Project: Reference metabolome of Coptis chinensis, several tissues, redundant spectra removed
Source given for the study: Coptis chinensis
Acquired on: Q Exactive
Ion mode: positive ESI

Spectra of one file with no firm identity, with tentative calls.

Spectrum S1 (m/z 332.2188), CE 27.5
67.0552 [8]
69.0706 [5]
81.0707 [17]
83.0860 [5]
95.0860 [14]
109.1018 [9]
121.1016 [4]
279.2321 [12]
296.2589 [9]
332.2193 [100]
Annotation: By mass alone: 121.1016 C9H13+, 109.1018 C8H13+, 95.0860 C7H11+, 83.0860 C6H11+, 69.0706 C5H9+.

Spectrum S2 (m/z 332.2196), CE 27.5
60.0452 [5] = C2H6NO+
67.0550 [2] = C5H7+
69.0707 [2] = C5H9+
79.0548 [1] = C6H7+
81.0705 [5] = C6H9+
93.0708 [1] = C7H9+
95.0862 [2] = C7H11+
133.1004 [1] = C10H13+ (loss of C8H18NNaO3)
304.2250 [5] = C17H31NNaO2+ (loss of CO)
332.2201 [100] = C18H31NNaO3+ precursor
Annotation: Tentative composition C18H31NNaO3+. Estimated probability 0.51.

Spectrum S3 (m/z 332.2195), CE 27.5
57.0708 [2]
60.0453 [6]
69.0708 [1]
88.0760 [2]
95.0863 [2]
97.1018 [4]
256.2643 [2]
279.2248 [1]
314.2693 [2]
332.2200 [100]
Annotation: By mass alone: 97.1018 C7H13+, 88.0760 C4H10NO+.

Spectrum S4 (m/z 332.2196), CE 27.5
60.0452 [5] = C2H6NO+
67.0550 [2] = C5H7+
69.0707 [2] = C5H9+
79.0548 [1] = C6H7+
81.0705 [5] = C6H9+
93.0708 [1] = C7H9+
95.0862 [2] = C7H11+
133.1004 [1] = C10H13+ (loss of C8H18NNaO3)
304.2250 [5] = C17H31NNaO2+ (loss of CO)
332.2201 [100] = C18H31NNaO3+ precursor
Annotation: Tentative composition C18H31NNaO3+. Estimated probability 0.51.

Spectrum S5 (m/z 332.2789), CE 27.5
87.0447 [100] = C4H7O2+
88.0764 [2]
104.0712 [1]
270.2788 [4] = C17H36NO+ (loss of CH2O3)
284.2593 [2]
332.2803 [32] = C18H38NO4+ precursor
Annotation: Tentative composition C18H38NO4+. Estimated probability 0.65.

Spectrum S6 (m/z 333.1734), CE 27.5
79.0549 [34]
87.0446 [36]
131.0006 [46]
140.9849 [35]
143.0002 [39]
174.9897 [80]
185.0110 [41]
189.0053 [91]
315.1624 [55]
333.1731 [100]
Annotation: Losses from the precursor: H2O to 315.1624. By mass alone: 87.0446 C4H7O2+, 79.0549 C6H7+.

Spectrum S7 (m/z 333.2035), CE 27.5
93.0704 [1] = C7H9+
95.0859 [1] = C7H11+
99.0448 [1] = C5H7O2+
105.0703 [1] = C8H9+
107.0862 [1] = C8H11+
109.1012 [1] = C8H13+
133.1009 [1] = C10H13+
207.0994 [6] = C10H16NaO3+ (loss of C8H14O)
316.2623 [1]
333.2032 [100] = C18H30NaO4+ precursor
Annotation: Tentative composition C18H30NaO4+. Estimated probability 0.81.

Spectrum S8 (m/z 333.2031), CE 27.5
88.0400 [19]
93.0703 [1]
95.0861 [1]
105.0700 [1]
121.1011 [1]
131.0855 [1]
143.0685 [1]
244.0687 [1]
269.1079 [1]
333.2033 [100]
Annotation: By mass alone: 131.0855 C10H11+, 121.1011 C9H13+, 105.0700 C8H9+, 95.0861 C7H11+, 93.0703 C7H9+, 88.0400 C3H6NO2+.

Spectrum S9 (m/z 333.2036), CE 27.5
67.0547 [1] = C5H7+
93.0701 [1] = C7H9+
105.0701 [1] = C8H9+
107.0856 [1] = C8H11+
145.1002 [1]
213.0672 [2]
226.0727 [1]
227.0827 [1]
315.1937 [4] = C18H28NaO3+ (loss of H2O)
333.2033 [100] = C18H30NaO4+ precursor
Annotation: Tentative composition C18H30NaO4+. Estimated probability 0.87.

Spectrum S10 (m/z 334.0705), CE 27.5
58.0659 [1]
278.0805 [1]
291.0516 [3]
306.0759 [41] = C18H12NO4+ (loss of CO)
318.0968 [1]
334.0708 [100] = C19H12NO5+ precursor
Annotation: Tentative composition C19H12NO5+. Estimated probability 0.83.

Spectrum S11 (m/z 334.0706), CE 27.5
121.0646 [1]
137.0595 [1]
188.0699 [1]
278.0818 [1]
290.1045 [1]
291.0544 [3]
306.0757 [41] = C18H12NO4+ (loss of CO)
318.0978 [1]
319.1057 [1]
334.0705 [100] = C19H12NO5+ precursor
Annotation: Tentative composition C19H12NO5+. Estimated probability 0.83.

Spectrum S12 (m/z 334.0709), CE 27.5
119.0493 [2]
121.0647 [2]
137.0599 [10]
147.0442 [6] = C9H7O2+ (loss of C10H5NO3)
179.0701 [4]
274.1079 [2]
291.0517 [3]
306.0760 [37] = C18H12NO4+ (loss of CO)
319.1049 [2]
334.0707 [100] = C19H12NO5+ precursor
Annotation: Tentative composition C19H12NO5+. Estimated probability 0.83.

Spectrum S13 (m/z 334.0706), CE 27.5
121.0646 [1]
137.0595 [1]
188.0699 [1]
278.0818 [1]
290.1045 [1]
291.0544 [3]
306.0757 [41] = C18H12NO4+ (loss of CO)
318.0978 [1]
319.1057 [1]
334.0705 [100] = C19H12NO5+ precursor
Annotation: Tentative composition C19H12NO5+. Estimated probability 0.83.

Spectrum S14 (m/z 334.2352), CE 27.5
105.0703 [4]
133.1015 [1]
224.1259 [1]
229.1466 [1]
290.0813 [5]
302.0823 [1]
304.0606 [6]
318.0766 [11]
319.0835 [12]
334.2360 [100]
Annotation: By mass alone: 133.1015 C10H13+, 105.0703 C8H9+.

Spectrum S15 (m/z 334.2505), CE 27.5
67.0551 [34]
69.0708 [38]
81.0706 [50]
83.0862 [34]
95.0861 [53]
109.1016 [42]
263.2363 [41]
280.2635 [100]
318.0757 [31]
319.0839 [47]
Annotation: By mass alone: 109.1016 C8H13+, 95.0861 C7H11+, 83.0862 C6H11+, 81.0706 C6H9+.

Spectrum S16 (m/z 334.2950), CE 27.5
70.0660 [11] = C4H8N+
88.0763 [7] = C4H10NO+
132.1021 [12] = C6H14NO2+
146.1176 [13] = C7H16NO2+ (loss of C11H24O2)
228.2321 [21] = C14H30NO+ (loss of C4H10O3)
272.2583 [61] = C16H34NO2+ (loss of C2H6O2)
304.0604 [6]
318.0752 [9]
319.0837 [13]
334.2950 [100] = C18H40NO4+ precursor
Annotation: [M+H]+ of C18H39NO4; a weak lead is 2-[2-[decyl-[2-(2-hydroxyethoxy)ethyl]amino]ethoxy]ethanol, CCCCCCCCCCN(CCOCCO)CCOCCO or something close to it. Class: Organonitrogen compounds. Estimated probability 0.61.
Possible structures for C18H39NO4 [M+H]+ (probability): 2-[2-[decyl-[2-(2-hydroxyethoxy)ethyl]amino]ethoxy]ethanol, CCCCCCCCCCN(CCOCCO)CCOCCO (61%); none of these (39%)

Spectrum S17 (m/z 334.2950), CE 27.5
70.0660 [11] = C4H8N+
88.0763 [7] = C4H10NO+
132.1021 [12] = C6H14NO2+
146.1176 [13] = C7H16NO2+ (loss of C11H24O2)
228.2321 [21] = C14H30NO+ (loss of C4H10O3)
272.2583 [61] = C16H34NO2+ (loss of C2H6O2)
304.0604 [6]
318.0752 [9]
319.0837 [13]
334.2950 [100] = C18H40NO4+ precursor
Annotation: [M+H]+ of C18H39NO4; a weak lead is 2-[2-[decyl-[2-(2-hydroxyethoxy)ethyl]amino]ethoxy]ethanol, CCCCCCCCCCN(CCOCCO)CCOCCO or something close to it. Class: Organonitrogen compounds. Estimated probability 0.61.
Possible structures for C18H39NO4 [M+H]+ (probability): 2-[2-[decyl-[2-(2-hydroxyethoxy)ethyl]amino]ethoxy]ethanol, CCCCCCCCCCN(CCOCCO)CCOCCO (61%); none of these (39%)

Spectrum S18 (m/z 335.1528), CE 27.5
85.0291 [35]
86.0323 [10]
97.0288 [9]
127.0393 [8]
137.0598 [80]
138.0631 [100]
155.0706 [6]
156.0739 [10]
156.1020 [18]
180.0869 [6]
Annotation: By mass alone: 156.1020 C8H14NO2+, 155.0706 C8H11O3+, 127.0393 C6H7O3+, 97.0288 C5H5O2+, 85.0291 C4H5O2+.

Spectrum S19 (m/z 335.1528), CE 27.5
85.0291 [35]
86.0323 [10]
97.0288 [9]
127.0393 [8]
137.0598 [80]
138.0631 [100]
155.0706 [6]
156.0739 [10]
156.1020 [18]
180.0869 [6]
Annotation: By mass alone: 156.1020 C8H14NO2+, 155.0706 C8H11O3+, 127.0393 C6H7O3+, 97.0288 C5H5O2+, 85.0291 C4H5O2+.

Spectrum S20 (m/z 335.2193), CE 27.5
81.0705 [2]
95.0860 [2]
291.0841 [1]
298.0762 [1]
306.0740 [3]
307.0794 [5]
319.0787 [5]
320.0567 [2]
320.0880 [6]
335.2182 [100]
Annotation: By mass alone: 95.0860 C7H11+, 81.0705 C6H9+.

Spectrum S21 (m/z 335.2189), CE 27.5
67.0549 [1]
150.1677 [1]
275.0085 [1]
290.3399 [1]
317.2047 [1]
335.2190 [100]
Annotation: Tentative composition C18H32NaO4+.

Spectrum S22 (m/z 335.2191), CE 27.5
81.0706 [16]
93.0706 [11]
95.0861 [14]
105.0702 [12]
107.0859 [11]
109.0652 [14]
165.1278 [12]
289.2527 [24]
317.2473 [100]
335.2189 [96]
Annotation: Likely formula C18H32O4 ([M+Na]+, ion C18H32NaO4+).

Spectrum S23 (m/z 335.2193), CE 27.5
67.0551 [17] = C5H7+
81.0707 [17] = C6H9+
93.0704 [9] = C7H9+
95.0861 [19] = C7H11+
107.0860 [9] = C8H11+
121.1013 [8] = C9H13+
305.0635 [4]
319.0804 [4]
320.0880 [11]
335.2196 [100] = C18H32NaO4+ precursor
Annotation: Likely formula C18H32O4 ([M+Na]+, ion C18H32NaO4+). Estimated probability 0.73.

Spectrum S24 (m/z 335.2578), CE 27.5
67.0551 [28] = C5H7+
79.0549 [13] = C6H7+
81.0705 [35] = C6H9+
93.0704 [20] = C7H9+
95.0861 [39] = C7H11+
107.0859 [15] = C8H11+
109.1016 [20] = C8H13+
121.1014 [12] = C9H13+
135.1170 [13] = C10H15+
335.2582 [100] = C21H35O3+ precursor
Annotation: Tentatively the lipid MG 18:3 (C21H36O4, [M+H-H2O]+). Estimated probability 0.59.

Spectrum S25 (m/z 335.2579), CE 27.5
57.0345 [21] = C3H5O+
67.0551 [52] = C5H7+
69.0708 [16] = C5H9+
79.0550 [24] = C6H7+
81.0706 [46] = C6H9+
93.0705 [32] = C7H9+
95.0861 [43] = C7H11+
107.0860 [13] = C8H11+
121.1015 [12] = C9H13+
335.2577 [100] = C21H35O3+ precursor
Annotation: Tentatively the lipid MG 18:3 (C21H36O4, [M+H-H2O]+). Estimated probability 0.59.

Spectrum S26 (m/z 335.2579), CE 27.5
67.0551 [26] = C5H7+
79.0551 [12] = C6H7+
81.0706 [36] = C6H9+
93.0704 [19] = C7H9+
95.0861 [29] = C7H11+
107.0861 [19] = C8H11+
109.1014 [14] = C8H13+
135.1168 [14] = C10H15+
319.0804 [12]
335.2576 [100] = C21H35O3+ precursor
Annotation: Tentatively the lipid MG 18:3 (C21H36O4, [M+H-H2O]+). Estimated probability 0.58.

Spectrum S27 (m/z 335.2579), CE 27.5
57.0344 [15] = C3H5O+
67.0551 [36] = C5H7+
81.0706 [38] = C6H9+
93.0704 [23] = C7H9+
95.0861 [37] = C7H11+
107.0860 [15] = C8H11+
109.1015 [13] = C8H13+
121.1013 [15] = C9H13+
135.1169 [14] = C10H15+
335.2576 [100] = C21H35O3+ precursor
Annotation: Tentatively the lipid MG 18:3 (C21H36O4, [M+H-H2O]+). Estimated probability 0.60.

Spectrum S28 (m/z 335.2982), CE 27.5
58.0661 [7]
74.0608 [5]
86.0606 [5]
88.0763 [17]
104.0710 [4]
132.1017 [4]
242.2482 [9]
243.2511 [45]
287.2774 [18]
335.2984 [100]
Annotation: By mass alone: 132.1017 C6H14NO2+, 104.0710 C4H10NO2+, 88.0763 C4H10NO+, 86.0606 C4H8NO+.

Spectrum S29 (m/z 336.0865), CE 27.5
225.0784 [1] = C14H11NO2+•
249.0788 [1]
257.0688 [1]
265.0734 [1]
280.0952 [1]
293.0681 [7] = C17H11NO4+•
306.0753 [1] = C18H12NO4+ (loss of CH2O)
308.0914 [5] = C18H14NO4+ (loss of CO)
321.0641 [2] = C18H11NO5+•
336.0863 [100] = C19H14NO5+ precursor
Annotation: Likely formula C19H13NO5 ([M+H]+, ion C19H14NO5+). Estimated probability 0.73.

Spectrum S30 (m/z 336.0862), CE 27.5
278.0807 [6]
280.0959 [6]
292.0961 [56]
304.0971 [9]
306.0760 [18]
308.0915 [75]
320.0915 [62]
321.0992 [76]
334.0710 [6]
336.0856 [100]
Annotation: The ion is C19H14NO5+.

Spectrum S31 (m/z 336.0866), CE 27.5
225.0776 [1]
249.0788 [1]
265.0732 [1]
293.0684 [6] = C17H11NO4+•
306.0753 [1] = C18H12NO4+ (loss of CH2O)
308.0915 [7] = C18H14NO4+ (loss of CO)
321.0624 [1] = C18H11NO5+•
336.0864 [100] = C19H14NO5+ precursor
Annotation: Likely formula C19H13NO5 ([M+H]+, ion C19H14NO5+). Estimated probability 0.73.

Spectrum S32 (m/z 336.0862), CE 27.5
225.0785 [1] = C14H11NO2+•
249.0796 [1] = C16H11NO2+•
292.0966 [1] = C18H14NO3+ (loss of CO2)
293.0682 [6] = C17H11NO4+•
306.0768 [2] = C18H12NO4+ (loss of CH2O)
308.0912 [6] = C18H14NO4+ (loss of CO)
320.0898 [2]
321.0623 [1] = C18H11NO5+•
321.0996 [2]
336.0866 [100] = C19H14NO5+ precursor
Annotation: Likely formula C19H13NO5 ([M+H]+, ion C19H14NO5+). Estimated probability 0.71.

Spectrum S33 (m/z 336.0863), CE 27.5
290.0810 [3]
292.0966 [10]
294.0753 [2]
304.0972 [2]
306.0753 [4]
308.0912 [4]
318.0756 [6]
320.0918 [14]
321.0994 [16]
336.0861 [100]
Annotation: The ion is C19H14NO5+.

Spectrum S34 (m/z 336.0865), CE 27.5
275.0577 [5]
292.0604 [46] = C17H10NO4+ (loss of C2H4O)
292.0967 [48] = C18H14NO3+ (loss of CO2)
304.0963 [7]
306.0754 [16] = C18H12NO4+ (loss of CH2O)
320.0548 [53] = C18H10NO5+ (loss of CH4)
320.0918 [66]
321.0627 [36] = C18H11NO5+•
321.0995 [63]
336.0859 [100] = C19H14NO5+ precursor
Annotation: The ion is C19H14NO5+. Estimated probability 0.93.
